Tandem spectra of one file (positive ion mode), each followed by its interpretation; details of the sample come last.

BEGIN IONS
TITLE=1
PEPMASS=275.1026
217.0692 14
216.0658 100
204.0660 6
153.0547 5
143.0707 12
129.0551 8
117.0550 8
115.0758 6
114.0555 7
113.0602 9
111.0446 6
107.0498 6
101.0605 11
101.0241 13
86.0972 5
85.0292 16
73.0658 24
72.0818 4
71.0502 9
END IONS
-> Low-mass fragments fit 129.0551 C6H9O3+, 115.0758 C6H11O2+, 114.0555 C5H8NO2+, 113.0602 C6H9O2+, 111.0446 C6H7O2+, 107.0498 C7H7O+, 101.0605 C5H9O2+, 101.0241 C4H5O3+, 85.0292 C4H5O2+. Formula candidates: C14H15N2O4+ (79% of fragment height). Retention time: 3.8 min.

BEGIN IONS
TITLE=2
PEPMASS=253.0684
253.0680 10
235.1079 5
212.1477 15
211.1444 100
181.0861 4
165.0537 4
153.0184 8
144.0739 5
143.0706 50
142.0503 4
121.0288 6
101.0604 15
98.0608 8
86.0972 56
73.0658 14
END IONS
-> Low-mass fragments fit 101.0604 C5H9O2+, 98.0608 C5H8NO+. Retention time: 3.8 min.

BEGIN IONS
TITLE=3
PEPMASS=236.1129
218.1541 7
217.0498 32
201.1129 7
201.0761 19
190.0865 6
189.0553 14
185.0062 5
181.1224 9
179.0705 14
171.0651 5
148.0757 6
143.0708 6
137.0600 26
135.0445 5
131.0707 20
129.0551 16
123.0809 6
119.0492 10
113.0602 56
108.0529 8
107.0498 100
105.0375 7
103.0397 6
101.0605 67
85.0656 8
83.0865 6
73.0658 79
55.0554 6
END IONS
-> C9H18NO6+; most likely C9H14O6 as [M+NH4]+. No structure assigned. Estimated probability 0.77. Retention time: 3.8 min.
Annotated peaks: 55.0554 C4H7+ (loss of C5H11NO6) | 73.0658 C4H9O+ (loss of C5H9NO5) | 83.0865 C6H11+ (loss of C3H7NO6) | 85.0656 C5H9O+ (loss of C4H9NO5) | 101.0605 C5H9O2+ (loss of C4H9NO4) | 103.0397 C4H7O3+ (loss of C5H11NO3) | 107.0498 C7H7O+ (loss of C2H11NO5) | 113.0602 C6H9O2+ (loss of C3H9NO4) | 119.0492 C8H7O+ (loss of CH11NO5) | 123.0809 C8H11O+ (loss of CH7NO5) | 129.0551 C6H9O3+ (loss of C3H9NO3) | 131.0707 C6H11O3+ (loss of C3H7NO3) | 135.0445 C8H7O2+ (loss of CH11NO4) | 137.0600 C8H9O2+ (loss of CH9NO4) | 171.0651 C8H11O4+ (loss of CH7NO2) | 201.0761 C9H13O5+ (loss of H2O + NH3)

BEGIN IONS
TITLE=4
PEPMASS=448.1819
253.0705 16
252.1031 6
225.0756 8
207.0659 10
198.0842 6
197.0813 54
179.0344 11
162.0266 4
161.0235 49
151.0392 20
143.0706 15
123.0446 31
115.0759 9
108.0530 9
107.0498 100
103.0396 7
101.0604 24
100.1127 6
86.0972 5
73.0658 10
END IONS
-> Formula candidates: C19H30NO11+ (87% of fragment height). If C19H30NO11+: assigned ions: 253.0705 C12H13O6+, 252.1031 C16H14NO2+, 225.0756 C11H13O5+, 207.0659 C11H11O4+, 197.0813 C10H13O4+, 179.0344 C9H7O4+, 161.0235 C9H5O3+, 151.0392 C8H7O3+, 123.0446 C7H7O2+, 115.0759 C6H11O2+, 107.0498 C7H7O+, 103.0396 C4H7O3+, 101.0604 C5H9O2+, 73.0658 C4H9O+. Retention time: 3.8 min.

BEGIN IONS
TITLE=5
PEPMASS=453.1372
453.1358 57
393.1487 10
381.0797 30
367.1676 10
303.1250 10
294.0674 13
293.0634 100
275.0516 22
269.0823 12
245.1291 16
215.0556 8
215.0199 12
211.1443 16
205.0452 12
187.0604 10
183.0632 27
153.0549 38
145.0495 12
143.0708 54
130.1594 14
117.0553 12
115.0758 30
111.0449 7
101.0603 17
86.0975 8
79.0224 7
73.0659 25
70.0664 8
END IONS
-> Low-mass fragments fit 130.1594 C8H20N+, 117.0553 C5H9O3+, 115.0758 C6H11O2+, 111.0449 C6H7O2+, 101.0603 C5H9O2+. Retention time: 3.8 min.

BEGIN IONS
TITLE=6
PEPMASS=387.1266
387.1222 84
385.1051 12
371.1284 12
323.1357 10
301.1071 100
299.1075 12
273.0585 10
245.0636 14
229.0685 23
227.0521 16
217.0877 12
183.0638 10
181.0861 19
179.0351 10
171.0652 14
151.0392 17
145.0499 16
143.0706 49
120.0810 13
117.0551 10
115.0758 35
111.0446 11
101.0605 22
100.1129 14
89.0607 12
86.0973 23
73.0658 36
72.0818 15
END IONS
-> Low-mass fragments fit 120.0810 C8H10N+, 117.0551 C5H9O3+, 115.0758 C6H11O2+, 111.0446 C6H7O2+, 101.0605 C5H9O2+, 100.1129 C6H14N+, 89.0607 C4H9O2+, 86.0973 C5H12N+. Commonly read as 86.0973 (leucine or isoleucine immonium), though other structures fit. Retention time: 3.8 min.

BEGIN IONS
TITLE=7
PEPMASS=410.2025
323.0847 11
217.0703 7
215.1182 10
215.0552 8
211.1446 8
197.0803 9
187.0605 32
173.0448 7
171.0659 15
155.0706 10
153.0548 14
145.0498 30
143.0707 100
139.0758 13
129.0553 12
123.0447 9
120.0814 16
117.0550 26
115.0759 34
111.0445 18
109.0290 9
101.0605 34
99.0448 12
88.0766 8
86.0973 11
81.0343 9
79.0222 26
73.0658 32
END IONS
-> Neutral losses: C12H20O10 to 86.0973. Formula candidates: C17H32NO10+ (81% of fragment height). If C17H32NO10+: main product ions: 215.0552 C9H11O6+, 187.0605 C8H11O5+, 173.0448 C7H9O5+, 171.0659 C8H11O4+, 155.0706 C8H11O3+, 153.0548 C8H9O3+, 145.0498 C6H9O4+, 139.0758 C8H11O2+, 129.0553 C6H9O3+, 123.0447 C7H7O2+, 117.0550 C5H9O3+, 115.0759 C6H11O2+, 111.0445 C6H7O2+, 109.0290 C6H5O2+, 101.0605 C5H9O2+, 99.0448 C5H7O2+, 81.0343 C5H5O+, 73.0658 C4H9O+. Retention time: 3.8 min.

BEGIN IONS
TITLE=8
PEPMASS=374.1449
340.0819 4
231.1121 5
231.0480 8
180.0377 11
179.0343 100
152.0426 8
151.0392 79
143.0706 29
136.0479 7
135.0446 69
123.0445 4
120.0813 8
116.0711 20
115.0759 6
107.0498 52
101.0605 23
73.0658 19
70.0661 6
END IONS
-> Low-mass fragments fit 120.0813 C8H10N+, 116.0711 C5H10NO2+, 115.0759 C6H11O2+, 107.0498 C7H7O+, 101.0605 C5H9O2+. Retention time: 3.8 min.

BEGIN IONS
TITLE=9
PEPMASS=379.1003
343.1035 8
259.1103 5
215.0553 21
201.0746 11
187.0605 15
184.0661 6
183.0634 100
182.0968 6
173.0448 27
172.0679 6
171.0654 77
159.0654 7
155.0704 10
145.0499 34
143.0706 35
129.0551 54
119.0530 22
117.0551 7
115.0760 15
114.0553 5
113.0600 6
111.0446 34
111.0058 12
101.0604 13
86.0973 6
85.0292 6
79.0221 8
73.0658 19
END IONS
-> Low-mass fragments fit 129.0551 C6H9O3+, 117.0551 C5H9O3+, 115.0760 C6H11O2+, 114.0553 C5H8NO2+, 113.0600 C6H9O2+, 111.0446 C6H7O2+, 101.0604 C5H9O2+, 86.0973 C5H12N+, 85.0292 C4H5O2+. Formula candidates: C16H20NaO9+ (87% of fragment height). Retention time: 3.8 min.

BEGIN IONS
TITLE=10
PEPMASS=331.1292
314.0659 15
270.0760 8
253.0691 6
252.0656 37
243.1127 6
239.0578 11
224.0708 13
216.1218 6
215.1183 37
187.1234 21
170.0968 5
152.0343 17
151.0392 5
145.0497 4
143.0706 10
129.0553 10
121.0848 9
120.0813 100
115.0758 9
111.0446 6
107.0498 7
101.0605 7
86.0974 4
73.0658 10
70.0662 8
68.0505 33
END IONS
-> Low-mass fragments fit 170.0968 C12H12N+, 129.0553 C6H9O3+, 120.0813 C8H10N+, 115.0758 C6H11O2+, 111.0446 C6H7O2+, 107.0498 C7H7O+, 101.0605 C5H9O2+. Commonly read as 120.0813 (phenylalanine immonium), though other structures fit. Formula candidates: C17H19N2O5+ (76% of fragment height). Retention time: 3.8 min.

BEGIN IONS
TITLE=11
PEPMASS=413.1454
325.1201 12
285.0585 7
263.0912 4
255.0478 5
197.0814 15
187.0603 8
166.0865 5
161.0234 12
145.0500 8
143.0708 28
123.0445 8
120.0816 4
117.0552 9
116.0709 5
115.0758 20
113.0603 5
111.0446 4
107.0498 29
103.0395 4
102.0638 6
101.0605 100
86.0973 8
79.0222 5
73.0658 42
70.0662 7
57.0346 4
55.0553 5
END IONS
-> Low-mass fragments fit 123.0445 C7H7O2+, 117.0552 C5H9O3+, 115.0758 C6H11O2+, 107.0498 C7H7O+, 101.0605 C5H9O2+, 86.0973 C5H12N+. Retention time: 3.8 min.

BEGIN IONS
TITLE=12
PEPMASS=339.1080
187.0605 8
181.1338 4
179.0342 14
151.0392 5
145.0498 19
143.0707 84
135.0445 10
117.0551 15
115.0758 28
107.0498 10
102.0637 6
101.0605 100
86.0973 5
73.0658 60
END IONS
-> Low-mass fragments fit 117.0551 C5H9O3+, 115.0758 C6H11O2+, 107.0498 C7H7O+, 101.0605 C5H9O2+, 86.0973 C5H12N+. Retention time: 3.8 min.

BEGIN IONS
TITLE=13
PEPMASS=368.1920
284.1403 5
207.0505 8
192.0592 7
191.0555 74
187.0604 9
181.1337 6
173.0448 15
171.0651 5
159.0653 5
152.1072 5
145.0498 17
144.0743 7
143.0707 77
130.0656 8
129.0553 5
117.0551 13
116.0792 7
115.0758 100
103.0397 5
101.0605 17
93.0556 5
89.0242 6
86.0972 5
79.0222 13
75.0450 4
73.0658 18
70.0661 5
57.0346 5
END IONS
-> Low-mass fragments fit 130.0656 C9H8N+, 129.0553 C6H9O3+, 117.0551 C5H9O3+, 115.0758 C6H11O2+, 103.0397 C4H7O3+, 101.0605 C5H9O2+, 93.0556 C3H9O3+, 89.0242 C3H5O3+, 86.0972 C5H12N+. Retention time: 3.8 min.

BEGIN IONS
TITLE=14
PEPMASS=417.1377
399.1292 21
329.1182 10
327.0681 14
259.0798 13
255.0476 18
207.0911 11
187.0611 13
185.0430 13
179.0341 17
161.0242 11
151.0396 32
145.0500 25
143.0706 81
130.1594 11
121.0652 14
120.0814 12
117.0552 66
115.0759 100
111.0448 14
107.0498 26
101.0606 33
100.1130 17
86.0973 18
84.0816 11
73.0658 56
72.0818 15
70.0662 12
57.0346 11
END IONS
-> Neutral losses: H2O to 399.1292. Low-mass fragments fit 130.1594 C8H20N+, 121.0652 C8H9O+, 120.0814 C8H10N+, 117.0552 C5H9O3+, 115.0759 C6H11O2+, 111.0448 C6H7O2+, 107.0498 C7H7O+, 101.0606 C5H9O2+, 100.1130 C6H14N+, 86.0973 C5H12N+, 84.0816 C5H10N+. Commonly read as 86.0973 (leucine or isoleucine immonium), though other structures fit. Retention time: 3.8 min.

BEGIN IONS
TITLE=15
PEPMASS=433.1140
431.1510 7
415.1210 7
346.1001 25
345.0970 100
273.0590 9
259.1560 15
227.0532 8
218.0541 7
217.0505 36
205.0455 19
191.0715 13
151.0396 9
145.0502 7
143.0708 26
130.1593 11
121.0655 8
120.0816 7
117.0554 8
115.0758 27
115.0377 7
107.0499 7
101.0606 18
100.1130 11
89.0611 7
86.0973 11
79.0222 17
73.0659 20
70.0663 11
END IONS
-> Low-mass fragments fit 145.0502 C6H9O4+, 130.1593 C8H20N+, 121.0655 C8H9O+, 120.0816 C8H10N+, 117.0554 C5H9O3+, 115.0758 C6H11O2+, 107.0499 C7H7O+, 101.0606 C5H9O2+, 100.1130 C6H14N+, 86.0973 C5H12N+. Retention time: 3.8 min.

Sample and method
Source: Fusarium fujikuroi
Instrument: Q Exactive
Run details: medium: high-nitrogen ICI medium (60 mM NH4NO3); material: culture extract; treatment: conditioned medium of R. solanacearum GMI1000 (ralsolamycin producer)
Data set: Fusarium
Tags: Co-Culture 10% ICI 100% ICI
